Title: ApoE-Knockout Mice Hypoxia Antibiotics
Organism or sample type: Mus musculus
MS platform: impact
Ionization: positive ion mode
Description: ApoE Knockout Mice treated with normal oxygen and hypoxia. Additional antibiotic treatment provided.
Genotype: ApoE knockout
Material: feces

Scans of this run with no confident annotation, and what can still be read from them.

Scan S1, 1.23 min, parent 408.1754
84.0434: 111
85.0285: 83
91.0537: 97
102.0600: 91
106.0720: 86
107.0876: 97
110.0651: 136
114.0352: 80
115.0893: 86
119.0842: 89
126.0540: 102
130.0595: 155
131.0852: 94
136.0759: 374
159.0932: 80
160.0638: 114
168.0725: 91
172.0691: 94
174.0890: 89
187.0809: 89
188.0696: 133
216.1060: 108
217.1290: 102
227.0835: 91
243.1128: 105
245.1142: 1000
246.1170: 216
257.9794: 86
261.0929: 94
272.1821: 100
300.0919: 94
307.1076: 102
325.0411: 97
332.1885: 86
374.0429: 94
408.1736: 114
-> Tentative composition C19H26N3O7+. This scan alone may not settle the call. (p = 0.88).
Peak formulas, by exact mass: m/z 84.0434 C4H6NO+; m/z 85.0285 C4H5O2+; m/z 91.0537 C7H7+; m/z 126.0540 C6H8NO2+; m/z 131.0852 C10H11+; m/z 136.0759 C8H10NO+; m/z 160.0638 C9H8N2O+•; m/z 188.0696 C11H10NO2+; m/z 243.1128 C14H15N2O2+; m/z 245.1142 C10H17N2O5+; m/z 307.1076 C18H15N2O3+; m/z 408.1736 precursor
Chance of each structure for C19H25N3O7 [M+H]+: 0.12 Tyr-Pro-Glu, NC(Cc1ccc(O)cc1)C(=O)N1CCCC1C(=O)NC(CCC(=O)O)C(=O)O; 0.03 Tyr-Glu-Pro, NC(Cc1ccc(O)cc1)C(=O)NC(CCC(=O)O)C(=O)N1CCCC1C(=O)O; 0.85 not listed

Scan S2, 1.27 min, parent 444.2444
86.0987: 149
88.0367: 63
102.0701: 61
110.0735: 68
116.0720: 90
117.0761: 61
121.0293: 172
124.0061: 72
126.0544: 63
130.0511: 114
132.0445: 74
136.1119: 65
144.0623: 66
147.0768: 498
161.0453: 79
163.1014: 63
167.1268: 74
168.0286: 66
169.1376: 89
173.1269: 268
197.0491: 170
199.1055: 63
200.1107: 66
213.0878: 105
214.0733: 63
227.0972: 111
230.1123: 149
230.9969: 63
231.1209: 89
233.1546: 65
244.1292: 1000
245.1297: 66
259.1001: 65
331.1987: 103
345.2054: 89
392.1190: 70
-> C19H34N5O7+; most likely C19H33N5O7 as [M+H]+. No structure assigned. This scan alone may not settle the call. (p = 0.82).
Peak formulas, by exact mass: m/z 121.0293 C7H5O2+; m/z 126.0544 C6H8NO2+; m/z 132.0445 C8H6NO+; m/z 136.1119 C9H14N+; m/z 147.0768 C5H11N2O3+; m/z 168.0286 C7H6NO4+; m/z 213.0878 C9H13N2O4+; m/z 214.0733 C10H8N5O+; m/z 230.1123 C9H16N3O4+; m/z 233.1546 C15H21O2+; m/z 244.1292 C10H18N3O4+; m/z 331.1987 C14H27N4O5+

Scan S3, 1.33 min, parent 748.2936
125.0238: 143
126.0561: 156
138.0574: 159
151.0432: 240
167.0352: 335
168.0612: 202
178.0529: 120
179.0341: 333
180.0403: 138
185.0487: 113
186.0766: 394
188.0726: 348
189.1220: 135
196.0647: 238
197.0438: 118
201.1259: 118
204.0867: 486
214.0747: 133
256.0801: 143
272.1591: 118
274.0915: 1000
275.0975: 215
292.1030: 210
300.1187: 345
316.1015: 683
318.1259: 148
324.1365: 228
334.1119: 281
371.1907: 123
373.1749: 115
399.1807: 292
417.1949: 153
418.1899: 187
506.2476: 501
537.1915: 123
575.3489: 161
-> Fragments with one fitting formula: 125.0238 C6H5O3+.

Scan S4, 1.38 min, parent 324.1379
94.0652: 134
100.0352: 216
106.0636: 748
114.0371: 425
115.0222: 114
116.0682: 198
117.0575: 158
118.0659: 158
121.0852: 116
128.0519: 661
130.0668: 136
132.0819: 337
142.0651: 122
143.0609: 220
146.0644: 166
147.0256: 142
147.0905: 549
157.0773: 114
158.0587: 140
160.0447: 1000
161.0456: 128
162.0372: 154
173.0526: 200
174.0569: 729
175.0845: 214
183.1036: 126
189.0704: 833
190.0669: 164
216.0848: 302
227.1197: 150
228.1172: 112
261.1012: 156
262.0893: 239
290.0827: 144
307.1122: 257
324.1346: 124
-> Tentative composition C15H22N3O3S+. This scan alone may not settle the call.

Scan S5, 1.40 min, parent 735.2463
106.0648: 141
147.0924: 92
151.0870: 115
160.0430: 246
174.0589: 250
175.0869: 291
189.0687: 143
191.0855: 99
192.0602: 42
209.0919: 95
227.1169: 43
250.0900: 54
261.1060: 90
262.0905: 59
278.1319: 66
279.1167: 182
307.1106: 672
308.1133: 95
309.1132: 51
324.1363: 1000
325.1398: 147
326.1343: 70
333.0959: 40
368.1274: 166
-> Tentative composition C32H43N6O10S2+. Class: Carboxylic acids and derivatives. (p = 0.89).
Peak formulas, by exact mass: m/z 106.0648 C7H8N+; m/z 147.0924 C9H11N2+; m/z 151.0870 C8H11N2O+; m/z 160.0430 C6H10NO2S+; m/z 174.0589 C7H12NO2S+; m/z 175.0869 C10H11N2O+; m/z 189.0687 C7H13N2O2S+; m/z 209.0919 C10H13N2O3+; m/z 250.0900 C13H16NO2S+; m/z 261.1060 C14H17N2OS+; m/z 262.0905 C14H16NO2S+; m/z 278.1319 C14H20N3OS+
Chance of each structure for C16H21N3O5S [2M+H]+: 0.30 CC1(C)SC(C(NC(=O)C(N)c2ccccc2)C(=O)O)NC1C(=O)O; 0.70 not listed

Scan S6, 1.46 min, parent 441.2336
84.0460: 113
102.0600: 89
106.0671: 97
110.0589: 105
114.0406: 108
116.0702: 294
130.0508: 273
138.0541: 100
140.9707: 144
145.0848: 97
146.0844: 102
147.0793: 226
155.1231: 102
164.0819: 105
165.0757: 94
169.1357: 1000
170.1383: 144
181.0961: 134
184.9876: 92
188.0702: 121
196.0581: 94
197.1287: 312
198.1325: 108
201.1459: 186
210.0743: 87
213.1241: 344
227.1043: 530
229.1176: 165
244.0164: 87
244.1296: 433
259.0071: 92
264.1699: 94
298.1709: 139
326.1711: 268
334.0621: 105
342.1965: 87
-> Tentative composition C20H33N4O7+. This scan alone may not settle the call. (p = 0.77).
Peak formulas, by exact mass: m/z 110.0589 C4H6N4+•; m/z 116.0702 C5H10NO2+; m/z 130.0508 C5H8NO3+; m/z 138.0541 C7H8NO2+; m/z 146.0844 C9H10N2+•; m/z 147.0793 C8H9N3+•; m/z 164.0819 C8H10N3O+; m/z 165.0757 C6H13O5+; m/z 181.0961 C9H13N2O2+; m/z 188.0702 C11H10NO2+; m/z 197.1287 C10H17N2O2+; m/z 213.1241 C10H17N2O3+; m/z 227.1043 C13H13N3O+•; m/z 229.1176 C10H17N2O4+; m/z 244.1296 C10H18N3O4+; m/z 264.1699 C14H22N3O2+; m/z 326.1711 C15H24N3O5+

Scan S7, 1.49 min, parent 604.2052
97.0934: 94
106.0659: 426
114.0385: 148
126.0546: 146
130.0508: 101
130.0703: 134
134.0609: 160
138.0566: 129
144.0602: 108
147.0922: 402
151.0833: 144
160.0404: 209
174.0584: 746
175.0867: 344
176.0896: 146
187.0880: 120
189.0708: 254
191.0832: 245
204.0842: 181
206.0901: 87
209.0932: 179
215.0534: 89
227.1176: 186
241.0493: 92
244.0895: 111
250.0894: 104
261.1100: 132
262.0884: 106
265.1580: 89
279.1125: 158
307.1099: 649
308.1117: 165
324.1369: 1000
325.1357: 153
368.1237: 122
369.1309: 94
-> Fragments with one fitting formula: 130.0508 C5H8NO3+, 106.0659 C7H8N+.

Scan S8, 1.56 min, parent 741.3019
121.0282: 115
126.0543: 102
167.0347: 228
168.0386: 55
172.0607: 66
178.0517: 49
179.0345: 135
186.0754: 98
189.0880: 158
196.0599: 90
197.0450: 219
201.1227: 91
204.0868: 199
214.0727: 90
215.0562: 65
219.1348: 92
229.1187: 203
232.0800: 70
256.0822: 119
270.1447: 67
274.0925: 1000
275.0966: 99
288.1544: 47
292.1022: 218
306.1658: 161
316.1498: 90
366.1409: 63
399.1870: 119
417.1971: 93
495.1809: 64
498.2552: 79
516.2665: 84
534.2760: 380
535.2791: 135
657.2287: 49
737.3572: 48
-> Ranked ion formulas (unconfirmed): C29H49N4O18+ 0.09.

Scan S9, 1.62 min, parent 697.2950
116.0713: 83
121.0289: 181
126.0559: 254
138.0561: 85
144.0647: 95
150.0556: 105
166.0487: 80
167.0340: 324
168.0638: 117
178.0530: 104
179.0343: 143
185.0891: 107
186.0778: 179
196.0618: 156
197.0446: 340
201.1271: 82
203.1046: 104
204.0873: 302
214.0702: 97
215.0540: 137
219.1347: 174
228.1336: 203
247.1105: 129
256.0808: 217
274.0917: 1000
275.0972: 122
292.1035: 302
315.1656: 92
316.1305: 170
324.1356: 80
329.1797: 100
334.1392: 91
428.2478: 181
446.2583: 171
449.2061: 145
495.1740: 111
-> Fragments with one fitting formula: 144.0647 C6H10NO3+, 126.0559 C6H8NO2+, 116.0713 C5H10NO2+.

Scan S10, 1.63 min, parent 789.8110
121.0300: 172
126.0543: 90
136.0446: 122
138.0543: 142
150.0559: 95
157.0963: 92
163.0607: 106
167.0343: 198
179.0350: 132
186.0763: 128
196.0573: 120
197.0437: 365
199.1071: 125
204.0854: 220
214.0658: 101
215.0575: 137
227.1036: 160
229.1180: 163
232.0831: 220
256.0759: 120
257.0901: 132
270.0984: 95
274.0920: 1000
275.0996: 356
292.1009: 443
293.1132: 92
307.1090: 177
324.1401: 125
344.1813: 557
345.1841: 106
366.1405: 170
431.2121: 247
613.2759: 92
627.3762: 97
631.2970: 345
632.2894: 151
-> Unassigned.

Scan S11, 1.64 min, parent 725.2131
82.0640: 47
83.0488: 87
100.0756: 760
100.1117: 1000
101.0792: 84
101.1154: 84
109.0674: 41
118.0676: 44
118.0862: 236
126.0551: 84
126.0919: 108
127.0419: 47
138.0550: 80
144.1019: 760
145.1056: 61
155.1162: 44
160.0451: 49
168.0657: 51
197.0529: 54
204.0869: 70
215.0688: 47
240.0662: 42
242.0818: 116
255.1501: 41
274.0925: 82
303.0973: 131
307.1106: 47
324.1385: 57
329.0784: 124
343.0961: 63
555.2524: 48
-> Fragments with one fitting formula: 126.0919 C7H12NO+, 118.0862 C5H12NO2+, 100.1117 C6H14N+.

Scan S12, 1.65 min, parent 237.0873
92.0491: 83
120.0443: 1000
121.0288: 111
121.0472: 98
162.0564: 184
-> [M+H]+ of C11H12N2O4, probably 2-[(4-acetamidobenzoyl)amino]acetic acid, CC(=O)Nc1ccc(C(=O)NCC(=O)O)cc1. Class: Benzene and substituted derivatives. (p = 0.74).
Peak formulas, by exact mass: m/z 92.0491 C6H6N+; m/z 120.0443 C7H6NO+; m/z 121.0288 C7H5O2+
Chance of each structure for C11H12N2O4 [M+H]+: 0.74 2-[(4-acetamidobenzoyl)amino]acetic acid, CC(=O)Nc1ccc(C(=O)NCC(=O)O)cc1; 0.26 not listed

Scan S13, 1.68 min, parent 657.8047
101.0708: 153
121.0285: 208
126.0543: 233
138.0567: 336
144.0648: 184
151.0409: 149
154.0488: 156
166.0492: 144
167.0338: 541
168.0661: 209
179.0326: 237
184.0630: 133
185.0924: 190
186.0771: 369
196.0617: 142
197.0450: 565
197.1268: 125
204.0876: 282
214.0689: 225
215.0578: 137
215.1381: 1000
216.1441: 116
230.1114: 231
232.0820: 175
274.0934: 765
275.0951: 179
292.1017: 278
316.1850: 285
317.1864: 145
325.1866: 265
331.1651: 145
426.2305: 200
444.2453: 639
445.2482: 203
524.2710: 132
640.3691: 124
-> Fragments with one fitting formula: 168.0661 C8H10NO3+, 144.0648 C6H10NO3+, 101.0708 C4H9N2O+.

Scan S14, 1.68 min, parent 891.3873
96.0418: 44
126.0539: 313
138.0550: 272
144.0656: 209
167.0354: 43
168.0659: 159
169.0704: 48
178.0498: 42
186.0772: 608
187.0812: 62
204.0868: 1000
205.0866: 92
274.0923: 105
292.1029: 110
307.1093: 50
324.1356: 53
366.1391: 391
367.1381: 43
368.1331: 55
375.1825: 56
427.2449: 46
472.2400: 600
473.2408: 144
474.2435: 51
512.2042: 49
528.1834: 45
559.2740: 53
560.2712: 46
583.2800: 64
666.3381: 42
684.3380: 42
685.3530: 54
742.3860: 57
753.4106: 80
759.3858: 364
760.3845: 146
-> Fragments with one fitting formula: 168.0659 C8H10NO3+, 144.0656 C6H10NO3+.

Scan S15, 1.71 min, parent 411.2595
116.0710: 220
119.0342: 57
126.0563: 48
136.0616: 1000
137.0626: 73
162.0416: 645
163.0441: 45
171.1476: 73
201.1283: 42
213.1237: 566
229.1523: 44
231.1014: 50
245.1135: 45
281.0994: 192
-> Composition C20H35N4O5+; not identified further. Class: Polypeptides. (p = 0.98).
Peak formulas, by exact mass: m/z 116.0710 C5H10NO2+; m/z 119.0342 C4H7O4+; m/z 162.0416 C8H6N2O2+•; m/z 201.1283 C14H17O+; m/z 213.1237 C10H17N2O3+; m/z 245.1135 C10H17N2O5+; m/z 281.0994 C12H15N3O5+•

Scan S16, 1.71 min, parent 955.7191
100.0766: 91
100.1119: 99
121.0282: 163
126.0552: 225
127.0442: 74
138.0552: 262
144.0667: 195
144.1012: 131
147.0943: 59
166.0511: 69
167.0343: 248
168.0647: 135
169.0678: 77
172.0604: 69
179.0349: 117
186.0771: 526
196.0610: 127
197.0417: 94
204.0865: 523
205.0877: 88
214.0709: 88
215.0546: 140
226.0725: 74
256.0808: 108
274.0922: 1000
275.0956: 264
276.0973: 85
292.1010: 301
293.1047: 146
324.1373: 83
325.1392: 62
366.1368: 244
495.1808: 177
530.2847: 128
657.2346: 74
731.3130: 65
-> Fragments with one fitting formula: 138.0552 C7H8NO2+, 126.0552 C6H8NO2+, 100.1119 C6H14N+, 100.0766 C5H10NO+.
